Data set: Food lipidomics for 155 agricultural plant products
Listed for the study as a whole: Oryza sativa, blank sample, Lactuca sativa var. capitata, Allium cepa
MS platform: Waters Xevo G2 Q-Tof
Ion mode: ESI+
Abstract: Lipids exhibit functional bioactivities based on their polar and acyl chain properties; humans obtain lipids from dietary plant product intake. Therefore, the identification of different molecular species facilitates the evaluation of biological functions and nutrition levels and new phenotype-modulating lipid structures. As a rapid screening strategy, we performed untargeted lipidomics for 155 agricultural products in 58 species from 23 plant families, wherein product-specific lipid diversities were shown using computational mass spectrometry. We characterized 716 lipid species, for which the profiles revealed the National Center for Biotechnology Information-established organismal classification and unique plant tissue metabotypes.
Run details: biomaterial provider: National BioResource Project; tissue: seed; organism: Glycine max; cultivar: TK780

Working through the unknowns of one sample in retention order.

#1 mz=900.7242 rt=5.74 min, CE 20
257.1822 / 247; 275.1972 / 359; 573.4877 / 968 <C37H65O4+>; 574.4852 / 412 <C36H64NO4+>; 575.5117 / 308; 587.4614 / 538; 588.4591 / 195; 589.4686 / 249 <C33H65O8+>; 609.4521 / 999; 610.4559 / 412; 611.4733 / 181 <C35H65NO7+•>; 847.6828 / 359 <C55H91O6+ loss of 2 H2O + NH3>; 865.6496 / 278; 865.6935 / 220 <C55H93O7+ loss of H2O + NH3>
Interpretation: Ion formula probably C55H98NO8+. A better scan would help confirm this. (p = 0.78)

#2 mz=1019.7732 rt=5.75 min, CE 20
304.2607 / 106; 306.2766 / 999; 307.2785 / 190; 308.2908 / 80; 389.1466 / 86; 597.4887 / 60; 599.4968 / 923; 599.5170 / 372; 600.4836 / 132; 600.5173 / 356 <C35H70NO6+>; 601.4971 / 56; 601.5222 / 87; 602.5289 / 32; 1002.7549 / 132 <C59H105NO9P+ loss of NH3>
Interpretation: Likely formula C59H104NO9P ([M+NH4]+, ion C59H108N2O9P+). This ion alone may not settle the call. (p = 0.74)

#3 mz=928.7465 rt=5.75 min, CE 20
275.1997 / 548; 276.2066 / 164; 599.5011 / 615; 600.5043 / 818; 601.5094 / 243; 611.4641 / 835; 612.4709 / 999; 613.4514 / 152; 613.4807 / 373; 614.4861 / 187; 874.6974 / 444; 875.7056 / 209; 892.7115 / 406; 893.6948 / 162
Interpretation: The ion is C57H100NO8+. Class: Glycerolipids. The selected precursor is its M+2 isotope peak. (p = 0.97)

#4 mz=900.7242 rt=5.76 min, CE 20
257.1884 / 244 <C18H25O+>; 275.1999 / 489 <C18H27O2+>; 573.4825 / 999; 574.4898 / 370; 587.4465 / 224; 587.4766 / 277; 609.4271 / 348 <C34H59NO8+•>; 609.4550 / 609; 610.4603 / 259; 627.4670 / 306 <C35H65NO8+•>; 847.6597 / 230; 847.6915 / 379 <C51H93NO8+•>; 848.6818 / 326 <C54H90NO6+ loss of CH8O2>; 866.6866 / 228 <C54H92NO7+ loss of CH6O>
Interpretation: Ion formula probably C55H98NO8+. (p = 0.77)

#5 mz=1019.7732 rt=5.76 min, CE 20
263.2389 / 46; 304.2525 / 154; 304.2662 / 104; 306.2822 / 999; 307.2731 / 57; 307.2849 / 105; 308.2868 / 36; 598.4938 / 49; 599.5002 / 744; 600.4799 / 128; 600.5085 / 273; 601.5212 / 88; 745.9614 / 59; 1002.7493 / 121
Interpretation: The ion is C59H108N2O9P+.

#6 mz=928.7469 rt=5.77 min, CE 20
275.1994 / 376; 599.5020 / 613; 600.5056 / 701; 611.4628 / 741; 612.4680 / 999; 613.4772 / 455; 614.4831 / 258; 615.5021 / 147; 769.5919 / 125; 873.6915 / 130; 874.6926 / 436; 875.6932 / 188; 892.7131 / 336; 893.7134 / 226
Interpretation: The ion is C57H100NO8+. The selected precursor is its M+2 isotope peak.

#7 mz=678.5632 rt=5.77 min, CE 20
109.0998 / 97; 121.1015 / 88 <C9H13+>; 123.1177 / 63 <C9H15+>; 127.0989 / 54; 245.2224 / 72; 247.2411 / 58 <C18H31+>; 263.2379 / 102 <C18H31O+>; 379.2851 / 891 <C23H39O4+>; 380.2878 / 318; 381.2992 / 999 <C23H41O4+>; 382.3016 / 224; 601.5151 / 502; 602.5293 / 141 <C39H70O4+•>; 678.5720 / 78 <precursor>
Interpretation: Ion formula probably C41H76NO6+.

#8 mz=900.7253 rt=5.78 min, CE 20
257.1906 / 373 <C18H25O+>; 275.2020 / 528 <C18H27O2+>; 573.4822 / 928; 575.5016 / 330 <C37H67O4+>; 587.4700 / 749 <C37H63O5+>; 588.4716 / 333; 609.4422 / 999; 609.4648 / 467; 610.4361 / 337; 610.4623 / 388 <C39H62O5+•>; 611.4722 / 348 <C35H65NO7+•>; 847.6783 / 500 <C55H91O6+ loss of 2 H2O + NH3>; 848.6801 / 512 <C54H90NO6+ loss of CH8O2>; 865.6974 / 361
Interpretation: Ion formula probably C55H98NO8+. (p = 0.54)

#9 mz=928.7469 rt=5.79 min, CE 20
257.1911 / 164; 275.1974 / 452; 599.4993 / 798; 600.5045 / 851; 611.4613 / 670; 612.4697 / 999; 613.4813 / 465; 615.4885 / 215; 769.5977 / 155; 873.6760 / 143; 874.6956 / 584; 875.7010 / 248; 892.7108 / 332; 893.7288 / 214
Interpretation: The ion is C57H100NO8+. The selected precursor is its M+2 isotope peak.

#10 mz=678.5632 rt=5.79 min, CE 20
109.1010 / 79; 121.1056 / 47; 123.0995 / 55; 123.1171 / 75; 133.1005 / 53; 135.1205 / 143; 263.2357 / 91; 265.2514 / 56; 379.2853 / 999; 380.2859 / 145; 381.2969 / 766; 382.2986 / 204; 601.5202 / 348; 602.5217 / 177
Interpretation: Ion formula probably C41H76NO6+.

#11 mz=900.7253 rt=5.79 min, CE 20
121.0994 / 227; 185.1305 / 225; 204.1757 / 230 <C14H22N+>; 275.2006 / 268 <C18H27O2+>; 573.4844 / 999 <C37H65O4+>; 574.4825 / 441 <C36H64NO4+>; 575.5020 / 489 <C37H67O4+>; 587.4769 / 881; 609.4499 / 727; 610.4573 / 310 <C39H62O5+•>; 611.4658 / 417 <C39H63O5+>; 847.7014 / 524 <C52H95O8+ loss of C3H3N>; 849.6797 / 300 <C54H91NO6+•>; 867.7021 / 272
Interpretation: A weak lead: HexCer 49:5;O3, C55H99NO9, [M+H-H2O]+. (p = 0.59)

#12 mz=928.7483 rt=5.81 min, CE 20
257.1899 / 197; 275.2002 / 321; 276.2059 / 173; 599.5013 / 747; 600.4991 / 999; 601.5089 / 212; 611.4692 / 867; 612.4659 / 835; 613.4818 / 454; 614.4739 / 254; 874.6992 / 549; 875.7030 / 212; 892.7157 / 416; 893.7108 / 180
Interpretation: The ion is C57H100NO8+. Class: Glycerolipids. The selected precursor is its M+2 isotope peak. (p = 0.97)

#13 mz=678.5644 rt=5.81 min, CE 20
123.1167 / 62 <C9H15+>; 135.1175 / 75 <C10H15+>; 164.0797 / 62; 179.1477 / 60; 263.2360 / 72 <C18H31O+>; 265.2573 / 63; 287.2873 / 145; 379.2819 / 847 <C23H39O4+>; 380.2887 / 154; 381.2941 / 999; 382.3064 / 248; 601.5239 / 454; 602.5190 / 113; 678.5670 / 70 <precursor>
Interpretation: Ion formula probably C41H76NO6+. A better scan would help confirm this. (p = 0.81)

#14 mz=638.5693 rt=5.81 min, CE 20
119.0769 / 105; 123.1199 / 79; 137.1361 / 51; 147.1181 / 56; 337.2675 / 200; 337.2880 / 124 <C25H37+>; 338.2875 / 51; 339.2902 / 69 <C21H39O3+>; 341.3034 / 498 <C21H41O3+>; 342.3005 / 69 <C20H40NO3+>; 603.3610 / 50; 603.5313 / 999 <C39H71O4+ loss of H2O + NH3>; 604.5435 / 446 <C39H72O4+•>; 605.5249 / 70
Interpretation: Ion formula probably C39H76NO5+.

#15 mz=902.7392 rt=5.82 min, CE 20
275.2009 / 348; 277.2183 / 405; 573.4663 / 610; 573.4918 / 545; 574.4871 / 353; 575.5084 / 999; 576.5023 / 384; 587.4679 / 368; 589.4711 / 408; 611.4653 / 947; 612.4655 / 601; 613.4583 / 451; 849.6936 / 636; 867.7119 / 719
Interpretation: The ion is C55H100NO8+. A better scan would help confirm this.

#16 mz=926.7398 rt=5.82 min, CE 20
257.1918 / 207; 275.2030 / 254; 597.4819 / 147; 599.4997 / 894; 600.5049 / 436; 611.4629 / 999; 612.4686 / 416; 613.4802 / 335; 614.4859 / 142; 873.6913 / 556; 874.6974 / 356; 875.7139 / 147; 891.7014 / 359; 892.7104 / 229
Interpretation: Ion formula probably C57H100NO8+. A better scan would help confirm this.

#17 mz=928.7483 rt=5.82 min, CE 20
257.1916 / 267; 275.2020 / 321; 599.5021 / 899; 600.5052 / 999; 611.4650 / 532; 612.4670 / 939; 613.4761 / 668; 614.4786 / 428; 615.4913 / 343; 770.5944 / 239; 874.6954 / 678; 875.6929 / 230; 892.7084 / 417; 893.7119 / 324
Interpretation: The ion is C57H100NO8+. Class: Glycerolipids. The selected precursor is its M+2 isotope peak. (p = 0.97)

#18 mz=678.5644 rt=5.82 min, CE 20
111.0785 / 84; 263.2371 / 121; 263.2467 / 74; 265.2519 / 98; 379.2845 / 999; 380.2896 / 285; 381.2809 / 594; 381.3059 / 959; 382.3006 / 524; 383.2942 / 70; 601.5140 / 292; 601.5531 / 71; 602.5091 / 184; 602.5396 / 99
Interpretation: Ion formula probably C41H76NO6+. A better scan would help confirm this.

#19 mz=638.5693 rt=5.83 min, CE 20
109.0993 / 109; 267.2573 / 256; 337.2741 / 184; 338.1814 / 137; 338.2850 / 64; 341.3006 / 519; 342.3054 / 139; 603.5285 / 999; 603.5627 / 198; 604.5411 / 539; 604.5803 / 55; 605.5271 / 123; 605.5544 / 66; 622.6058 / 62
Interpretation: The ion is C39H76NO5+. A better scan would help confirm this.

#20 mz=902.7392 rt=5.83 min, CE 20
275.1977 / 312; 277.2119 / 347; 313.2729 / 275 <C19H37O3+>; 573.4861 / 772 <C37H65O4+>; 575.5081 / 783; 587.4690 / 352 <C37H63O5+>; 588.4641 / 297 <C36H62NO5+>; 589.4828 / 613 <C37H65O5+>; 611.4661 / 999; 612.4836 / 422 <C35H66NO7+>; 613.4708 / 364; 849.6873 / 518; 867.6976 / 572; 902.7347 / 264 <precursor>
Interpretation: The ion is C55H100NO8+. Class: Glycerolipids. A better scan would help confirm this. (p = 0.96)

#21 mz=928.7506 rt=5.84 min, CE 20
489.3559 / 273 <C30H49O5+>; 599.5026 / 809 <C39H67O4+>; 600.5036 / 741; 601.5076 / 289; 611.4686 / 427 <C39H63O5+>; 612.4709 / 510 <C39H64O5+•>; 613.4784 / 999; 614.4808 / 492; 615.4944 / 390 <C39H67O5+>; 769.6035 / 251; 874.6946 / 343; 875.6960 / 272; 892.7075 / 306; 893.7210 / 433 <C57H97O7+ loss of H2O + NH3>
Interpretation: The ion is C57H102NO8+. Class: Glycerolipids. A better scan would help confirm this. (p = 0.94)

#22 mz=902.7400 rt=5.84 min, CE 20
275.1985 / 299; 573.4886 / 524 <C37H65O4+>; 575.5023 / 773 <C37H67O4+>; 576.5041 / 239; 589.4785 / 651; 590.4744 / 282; 611.4655 / 999; 612.4760 / 452 <C39H64O5+•>; 613.4875 / 280; 743.5906 / 239; 849.6905 / 488; 850.7015 / 383 <C55H94O6+•>; 867.7081 / 442 <C55H95O7+ loss of H2O + NH3>; 868.7076 / 253 <C54H94NO7+ loss of CH6O>
Interpretation: The ion is C55H100NO8+. Class: Glycerolipids. A better scan would help confirm this. (p = 0.96)

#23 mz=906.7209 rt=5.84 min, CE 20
259.2028 / 456; 261.2220 / 264 <C18H29O+>; 593.4373 / 257; 593.4742 / 445 <C36H65O6+>; 594.4569 / 370; 595.4573 / 668 <C35H63O7+>; 613.4792 / 245 <C39H65O5+>; 614.4716 / 237 <C42H62O3+•>; 852.7032 / 253 <C54H94NO6+ loss of C3H2O>; 870.6737 / 241 <C57H90O6+•>; 871.6802 / 999 <C57H91O6+ loss of H2O + NH3>; 872.6651 / 383; 872.7024 / 597; 873.6923 / 279
Interpretation: Ion formula probably C57H96NO7+. A better scan would help confirm this. (p = 0.82)

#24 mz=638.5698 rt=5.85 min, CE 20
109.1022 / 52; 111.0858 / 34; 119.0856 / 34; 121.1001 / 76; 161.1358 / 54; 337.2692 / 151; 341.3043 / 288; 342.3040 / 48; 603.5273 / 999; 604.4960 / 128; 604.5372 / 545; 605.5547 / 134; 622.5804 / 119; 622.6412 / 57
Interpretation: The ion is C39H76NO5+. A better scan would help confirm this.

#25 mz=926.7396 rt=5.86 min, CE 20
277.2150 / 217 <C18H29O2+>; 489.3570 / 359 <C30H49O5+>; 599.5005 / 640 <C39H67O4+>; 600.5025 / 257; 611.4675 / 328 <C39H63O5+>; 612.4684 / 172; 613.4796 / 999 <C39H65O5+>; 614.4839 / 269; 615.4960 / 176 <C39H67O5+>; 769.5958 / 281 <C48H81O7+>; 873.6968 / 224 <C57H93O6+ loss of 2 H2O + NH3>; 875.7133 / 209; 891.6989 / 162; 893.7189 / 449
Interpretation: Ion formula probably C57H100NO8+. Class: Glycerolipids. (p = 0.86)

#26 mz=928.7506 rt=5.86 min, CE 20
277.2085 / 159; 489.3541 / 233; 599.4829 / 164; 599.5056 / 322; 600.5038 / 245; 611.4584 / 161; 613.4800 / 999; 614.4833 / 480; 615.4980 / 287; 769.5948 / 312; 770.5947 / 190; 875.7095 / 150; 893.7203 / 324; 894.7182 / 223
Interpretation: The ion is C57H100NO8+. Class: Glycerolipids. The selected precursor is its M+2 isotope peak. (p = 0.90)

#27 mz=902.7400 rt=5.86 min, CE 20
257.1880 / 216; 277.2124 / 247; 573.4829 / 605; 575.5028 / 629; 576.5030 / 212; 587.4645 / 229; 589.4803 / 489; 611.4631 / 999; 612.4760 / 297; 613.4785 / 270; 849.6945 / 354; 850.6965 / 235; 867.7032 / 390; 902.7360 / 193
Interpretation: The ion is C55H100NO8+. A better scan would help confirm this.

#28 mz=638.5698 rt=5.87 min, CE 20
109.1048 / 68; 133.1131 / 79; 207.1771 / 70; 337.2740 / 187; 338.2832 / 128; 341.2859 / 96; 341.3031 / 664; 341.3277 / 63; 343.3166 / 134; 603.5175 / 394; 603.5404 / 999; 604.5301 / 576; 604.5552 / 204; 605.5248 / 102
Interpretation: The ion is C39H76NO5+. A better scan would help confirm this.

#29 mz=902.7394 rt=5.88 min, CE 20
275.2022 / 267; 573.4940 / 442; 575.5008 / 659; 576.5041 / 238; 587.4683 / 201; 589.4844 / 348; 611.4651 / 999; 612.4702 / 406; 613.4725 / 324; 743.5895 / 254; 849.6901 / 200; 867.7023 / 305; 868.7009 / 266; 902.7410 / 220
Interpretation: The ion is C55H100NO8+. A better scan would help confirm this.
